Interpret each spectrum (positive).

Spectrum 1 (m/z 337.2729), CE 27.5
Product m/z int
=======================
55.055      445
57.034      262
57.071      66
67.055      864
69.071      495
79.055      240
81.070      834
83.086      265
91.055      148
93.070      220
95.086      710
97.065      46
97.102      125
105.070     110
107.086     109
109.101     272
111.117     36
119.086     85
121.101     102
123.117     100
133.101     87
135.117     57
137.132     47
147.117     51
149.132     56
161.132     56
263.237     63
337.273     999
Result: Likely the lipid MG 18:2 (C21H38O4, [M+H-H2O]+).
Peak assignments: 55.055 C4H7+ | 57.034 C3H5O+ | 57.071 C4H9+ | 67.055 C5H7+ | 69.071 C5H9+ | 79.055 C6H7+ | 81.070 C6H9+ | 83.086 C6H11+ | 91.055 C7H7+ | 93.070 C7H9+ | 95.086 C7H11+ | 97.065 C6H9O+ | 97.102 C7H13+ | 105.070 C8H9+ | 107.086 C8H11+ | 109.101 C8H13+ | 111.117 C8H15+ | 119.086 C9H11+ | 121.101 C9H13+ | 123.117 C9H15+ | 133.101 C10H13+ | 135.117 C10H15+ | 137.132 C10H17+ | 147.117 C11H15+ | 149.132 C11H17+ | 161.132 C12H17+ | 263.237 C18H31O+ | 337.273 C21H37O3+ (precursor)

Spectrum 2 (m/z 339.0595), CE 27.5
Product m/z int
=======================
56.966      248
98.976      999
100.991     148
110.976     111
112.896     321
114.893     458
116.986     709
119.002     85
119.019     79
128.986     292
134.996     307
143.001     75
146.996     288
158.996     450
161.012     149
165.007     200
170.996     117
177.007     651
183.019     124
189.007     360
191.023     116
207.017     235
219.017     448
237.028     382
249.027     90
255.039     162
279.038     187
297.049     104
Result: Losses from the precursor: C2H4O2 to 279.038, C5H8O4 to 207.017, C6H10O5 to 177.007, C6H12O6 to 158.996. Formula: undetermined. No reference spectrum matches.

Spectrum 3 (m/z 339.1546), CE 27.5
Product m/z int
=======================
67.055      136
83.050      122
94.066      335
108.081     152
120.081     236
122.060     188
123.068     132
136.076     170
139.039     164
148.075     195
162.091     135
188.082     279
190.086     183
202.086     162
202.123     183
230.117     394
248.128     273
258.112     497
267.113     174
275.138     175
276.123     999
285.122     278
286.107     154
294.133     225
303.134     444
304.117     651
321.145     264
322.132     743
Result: Likely formula C16H22N2O6 ([M+H]+, ion C16H23N2O6+).
Peak assignments: 67.055 C5H7+ | 83.050 C5H7O+ | 94.066 C6H8N+ | 108.081 C7H10N+ | 120.081 C8H10N+ | 122.060 C7H8NO+ | 123.068 C7H9NO+• | 136.076 C8H10NO+ | 139.039 C7H7O3+ | 148.075 C9H10NO+ | 162.091 C10H12NO+ | 190.086 C11H12NO2+ | 202.086 C12H12NO2+ | 202.123 C13H16NO+ | 230.117 C14H16NO2+ | 248.128 C14H18NO3+ | 258.112 C15H16NO3+ | 267.113 C16H15N2O2+ | 275.138 C15H19N2O3+ | 276.123 C15H18NO4+ | 285.122 C16H17N2O3+ | 286.107 C16H16NO4+ | 294.133 C15H20NO5+ | 303.134 C16H19N2O4+ | 304.117 C16H18NO5+ | 321.145 C16H21N2O5+

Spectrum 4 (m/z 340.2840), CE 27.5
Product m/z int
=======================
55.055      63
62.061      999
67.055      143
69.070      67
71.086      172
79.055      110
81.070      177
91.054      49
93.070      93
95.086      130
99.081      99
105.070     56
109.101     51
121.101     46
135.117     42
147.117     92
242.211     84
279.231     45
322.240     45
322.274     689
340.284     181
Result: Likely formula C20H37NO3 ([M+H]+, ion C20H38NO3+).
Peak assignments: 55.055 C4H7+ | 62.061 C2H8NO+ | 67.055 C5H7+ | 69.070 C5H9+ | 71.086 C5H11+ | 79.055 C6H7+ | 81.070 C6H9+ | 91.054 C7H7+ | 93.070 C7H9+ | 95.086 C7H11+ | 99.081 C6H11O+ | 105.070 C8H9+ | 109.101 C8H13+ | 121.101 C9H13+ | 135.117 C10H15+ | 147.117 C11H15+ | 242.211 C14H28NO2+ | 279.231 C18H31O2+ | 322.274 C20H36NO2+ | 340.284 C20H38NO3+ (precursor)

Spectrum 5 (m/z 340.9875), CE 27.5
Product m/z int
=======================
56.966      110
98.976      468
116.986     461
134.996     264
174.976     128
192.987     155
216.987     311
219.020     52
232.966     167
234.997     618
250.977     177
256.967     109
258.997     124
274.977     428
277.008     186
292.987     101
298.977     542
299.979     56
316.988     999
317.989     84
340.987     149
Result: Reads as inorganic or metal-containing ion.

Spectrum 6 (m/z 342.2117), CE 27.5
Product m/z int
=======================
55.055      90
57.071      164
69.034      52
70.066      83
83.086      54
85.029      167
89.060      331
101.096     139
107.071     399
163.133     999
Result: [M+NH4]+ of C14H28O8; probably CCCCOCCOCCOC1OC(CO)C(O)C(O)C1O or a near isomer. Class: Organooxygen compounds.
Structure candidates for C14H28O8 [M+NH4]+, most likely first: CCCCOCCOCCOC1OC(CO)C(O)C(O)C1O, p=0.73 | not listed, p=0.27
Peak assignments: 55.055 C4H7+ | 57.071 C4H9+ | 69.034 C4H5O+ | 83.086 C6H11+ | 85.029 C4H5O2+ | 89.060 C4H9O2+ | 101.096 C6H13O+ | 107.071 C4H11O3+ | 163.133 C8H19O3+

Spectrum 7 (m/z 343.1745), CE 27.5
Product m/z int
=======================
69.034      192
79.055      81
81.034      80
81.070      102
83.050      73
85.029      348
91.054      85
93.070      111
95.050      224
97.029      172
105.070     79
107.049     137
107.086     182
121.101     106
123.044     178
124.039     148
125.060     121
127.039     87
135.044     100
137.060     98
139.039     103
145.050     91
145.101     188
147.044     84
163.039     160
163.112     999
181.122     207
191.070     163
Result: Likely formula C17H26O7 ([M+H]+, ion C17H27O7+).
Structure candidates for C17H26O7 [M+H]+, most likely first: Jasmolone glucoside, CCC=CCC1=C(C)C(OC2OC(CO)C(O)C(O)C2O)CC1=O, p=0.13 | not listed, p=0.87
Peak assignments: 69.034 C4H5O+ | 79.055 C6H7+ | 81.034 C5H5O+ | 81.070 C6H9+ | 83.050 C5H7O+ | 85.029 C4H5O2+ | 91.054 C7H7+ | 93.070 C7H9+ | 95.050 C6H7O+ | 97.029 C5H5O2+ | 105.070 C8H9+ | 107.049 C7H7O+ | 107.086 C8H11+ | 121.101 C9H13+ | 123.044 C7H7O2+ | 125.060 C7H9O2+ | 127.039 C6H7O3+ | 135.044 C8H7O2+ | 137.060 C8H9O2+ | 139.039 C7H7O3+ | 145.050 C6H9O4+ | 145.101 C11H13+ | 147.044 C9H7O2+ | 163.039 C9H7O3+ | 163.112 C11H15O+ | 181.122 C11H17O2+

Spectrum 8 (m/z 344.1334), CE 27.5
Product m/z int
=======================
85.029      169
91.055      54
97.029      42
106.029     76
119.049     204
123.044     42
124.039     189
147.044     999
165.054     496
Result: Tentatively Coumaroyl Hexoside, O=C(C=Cc1ccc(O)cc1)OC1OC(CO)C(O)C(O)C1O or a related isomer (C15H18O8, [M+NH4]+).
Structure candidates for C15H18O8 [M+NH4]+, most likely first: Coumaroyl Hexoside, O=C(C=Cc1ccc(O)cc1)OC1OC(CO)C(O)C(O)C1O, p=0.54 | O=C(C=Cc1ccccc1O)OC1OC(CO)C(O)C(O)C1O, p=0.05 | O=C(C=Cc1ccc(O)cc1)OCC1OC(O)C(O)C(O)C1O, p=0.04 | O=C(O)C=Cc1ccc(OC2OC(CO)C(O)C(O)C2O)cc1, p=0.04 | not listed, p=0.33
Peak assignments: 85.029 C4H5O2+ | 91.055 C7H7+ | 97.029 C5H5O2+ | 119.049 C8H7O+ | 123.044 C7H7O2+ | 147.044 C9H7O2+ | 165.054 C9H9O3+

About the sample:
Source given for the study: Dioscorea bulbifera
Mass spectrometer: Q Exactive
Dataset: Reference metabolome of Dioscorea bulbifera, several tissues, redundant spectra removed
